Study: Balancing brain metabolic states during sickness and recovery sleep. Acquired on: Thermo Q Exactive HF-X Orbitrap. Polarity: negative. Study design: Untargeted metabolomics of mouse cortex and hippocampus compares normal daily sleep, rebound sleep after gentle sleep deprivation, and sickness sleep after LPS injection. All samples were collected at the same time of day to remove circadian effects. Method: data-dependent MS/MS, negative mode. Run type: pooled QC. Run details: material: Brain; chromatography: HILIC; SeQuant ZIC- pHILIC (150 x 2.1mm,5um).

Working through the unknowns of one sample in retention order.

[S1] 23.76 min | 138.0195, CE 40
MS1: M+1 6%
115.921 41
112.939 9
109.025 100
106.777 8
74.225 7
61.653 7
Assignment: C6H4NO3-; most likely C6H5NO3 as [M-H]-. No structure assigned. Much of the strong signal is not assigned to this ion.

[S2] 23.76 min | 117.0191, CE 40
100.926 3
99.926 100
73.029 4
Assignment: The ion is C4H5O4-. The spectrum may be mixed.

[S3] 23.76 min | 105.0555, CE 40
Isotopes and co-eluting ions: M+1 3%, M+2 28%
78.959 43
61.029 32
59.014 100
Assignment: Tentatively Diethylene glycol, OCCOCCO or a related isomer (C4H10O3, [M-H]-).
Ranked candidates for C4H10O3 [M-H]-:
Diethylene glycol, OCCOCCO, p=0.47
not listed, p=0.53
Peak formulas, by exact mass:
61.029: C2H5O2- (loss of C2H4O)
59.014: C2H3O2- (loss of C2H6O)

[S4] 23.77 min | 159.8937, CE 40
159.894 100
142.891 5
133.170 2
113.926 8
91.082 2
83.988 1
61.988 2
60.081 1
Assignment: Reads as inorganic or metal-containing ion.

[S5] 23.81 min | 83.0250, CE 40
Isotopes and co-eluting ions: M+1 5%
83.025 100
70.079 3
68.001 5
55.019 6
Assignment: C3H3N2O-; most likely C3H4N2O as [M-H]-. No structure assigned.

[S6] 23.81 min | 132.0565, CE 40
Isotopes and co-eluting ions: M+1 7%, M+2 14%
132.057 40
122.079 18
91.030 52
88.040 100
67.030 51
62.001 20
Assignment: C7H6N3-; most likely C7H7N3 as [M-H]-. No structure assigned.

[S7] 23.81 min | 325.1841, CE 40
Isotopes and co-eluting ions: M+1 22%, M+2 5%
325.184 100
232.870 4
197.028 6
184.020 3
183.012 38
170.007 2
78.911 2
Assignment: Tentatively 4-dodecan-6-ylbenzenesulfonic acid, CCCCCCC(CCCCC)c1ccc(S(=O)(=O)O)cc1 or a related isomer (C18H30O3S, [M-H]-). Likely class: Benzene and substituted derivatives.
Ranked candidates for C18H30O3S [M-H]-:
4-dodecan-3-ylbenzenesulfonic acid, CCCCCCCCCC(CC)c1ccc(S(=O)(=O)O)cc1, p=0.30
4-dodecan-2-ylbenzenesulfonic acid, CCCCCCCCCCC(C)c1ccc(S(=O)(=O)O)cc1, p=0.09
4-dodecan-6-ylbenzenesulfonic acid, CCCCCCC(CCCCC)c1ccc(S(=O)(=O)O)cc1, p=0.03
4-(4,6,8-trimethylnonan-3-yl)benzenesulfonic acid, CCC(c1ccc(S(=O)(=O)O)cc1)C(C)CC(C)CC(C)C, p=0.03
not listed, p=0.55
Peak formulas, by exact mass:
325.184: precursor
197.028: C9H9O3S-
183.012: C8H7O3S-

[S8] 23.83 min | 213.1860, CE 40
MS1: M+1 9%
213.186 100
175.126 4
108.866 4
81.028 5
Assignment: The ion is C13H25O2-.

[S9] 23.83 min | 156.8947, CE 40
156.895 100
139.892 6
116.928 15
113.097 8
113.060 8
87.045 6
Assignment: Reads as inorganic or metal-containing ion. A better scan would help confirm this. The spectrum may be mixed.

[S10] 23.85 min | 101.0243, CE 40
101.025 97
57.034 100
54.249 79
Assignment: The ion is C4H5O3-. A better scan would help confirm this. The spectrum may be mixed.
Peak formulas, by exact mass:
101.025: precursor
57.034: C3H5O- (loss of CO2)

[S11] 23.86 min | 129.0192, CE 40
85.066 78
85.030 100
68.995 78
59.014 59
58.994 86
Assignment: The ion is C5H5O4-. The spectrum may be mixed.

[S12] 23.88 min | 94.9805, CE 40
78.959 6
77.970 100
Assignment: Reads as inorganic or metal-containing ion.

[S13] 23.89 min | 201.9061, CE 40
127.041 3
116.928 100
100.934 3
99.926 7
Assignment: Reads as inorganic or metal-containing ion.

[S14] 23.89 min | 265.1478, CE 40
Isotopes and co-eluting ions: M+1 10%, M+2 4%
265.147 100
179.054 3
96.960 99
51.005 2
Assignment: C12H25O4S-; most likely C12H26O4S as [M-H]-. No structure assigned. Likely class: Organic sulfuric acids and derivatives.
Ranked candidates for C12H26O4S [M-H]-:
Dodecyl sulfate, CCCCCCCCCCCCOS(=O)(=O)O, p=0.30
dodecan-5-yl hydrogen sulfate, CCCCCCCC(CCCC)OS(=O)(=O)O, p=0.05
dodecan-4-yl hydrogen sulfate, CCCCCCCCC(CCC)OS(=O)(=O)O, p=0.04
2-methylundecyl hydrogen sulfate, CCCCCCCCCC(C)COS(=O)(=O)O, p=0.03
7-methylundecyl hydrogen sulfate, CCCCC(C)CCCCCCOS(=O)(=O)O, p=0.03
not listed, p=0.55
Peak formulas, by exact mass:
265.147: precursor
96.960: HO4S-

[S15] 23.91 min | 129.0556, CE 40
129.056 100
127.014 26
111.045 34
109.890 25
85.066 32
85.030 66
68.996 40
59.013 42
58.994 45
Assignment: Tentative composition C6H9O3-. The spectrum may be mixed.
Peak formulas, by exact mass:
129.056: precursor
111.045: C6H7O2- (loss of H2O)
85.066: C5H9O- (loss of CO2)
85.030: C4H5O2- (loss of C2H4O)
59.013: C2H3O2- (loss of C4H6O)

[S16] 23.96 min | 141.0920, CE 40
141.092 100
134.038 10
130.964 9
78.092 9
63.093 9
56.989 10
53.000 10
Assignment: C8H13O2-; most likely C8H14O2 as [M-H]-. No structure assigned. The spectrum may be mixed.

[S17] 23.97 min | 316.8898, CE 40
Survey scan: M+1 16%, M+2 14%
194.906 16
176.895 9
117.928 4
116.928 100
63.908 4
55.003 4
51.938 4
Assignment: Reads as inorganic or metal-containing ion.

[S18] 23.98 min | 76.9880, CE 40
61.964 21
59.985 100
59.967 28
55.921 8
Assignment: Tentative composition C2H3OS-. What was isolated is the M+2 isotope of that ion. The spectrum may be mixed.

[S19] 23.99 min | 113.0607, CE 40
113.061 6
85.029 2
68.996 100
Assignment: C6H9O2-; most likely C6H10O2 as [M-H]-. No structure assigned. Much of the strong signal is not assigned to this ion. The spectrum may be mixed.

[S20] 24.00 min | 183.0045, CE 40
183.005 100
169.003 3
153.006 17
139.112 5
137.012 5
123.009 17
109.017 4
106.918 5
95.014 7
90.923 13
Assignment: C6H3N2O5-; most likely C6H4N2O5 as [M-H]-. No structure assigned. The spectrum may be mixed.

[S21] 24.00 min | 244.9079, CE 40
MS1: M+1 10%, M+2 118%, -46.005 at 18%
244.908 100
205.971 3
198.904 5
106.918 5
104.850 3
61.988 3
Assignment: Tentative composition C8Cl3N2O-.

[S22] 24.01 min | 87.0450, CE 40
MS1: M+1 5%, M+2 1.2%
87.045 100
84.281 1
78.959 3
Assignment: The ion is C4H7O2-. A better scan would help confirm this.

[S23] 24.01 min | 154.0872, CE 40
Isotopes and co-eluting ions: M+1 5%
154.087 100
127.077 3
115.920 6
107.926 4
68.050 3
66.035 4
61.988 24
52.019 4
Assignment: Tentative composition C8H12NO2-.

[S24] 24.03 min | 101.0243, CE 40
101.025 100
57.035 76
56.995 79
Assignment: The ion is C4H5O3-. A better scan would help confirm this. The spectrum may be mixed.

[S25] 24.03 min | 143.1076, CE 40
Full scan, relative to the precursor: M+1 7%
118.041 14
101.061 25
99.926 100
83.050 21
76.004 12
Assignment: C8H15O2-; most likely C8H16O2 as [M-H]-. No structure assigned. Much of the strong signal is not assigned to this ion.
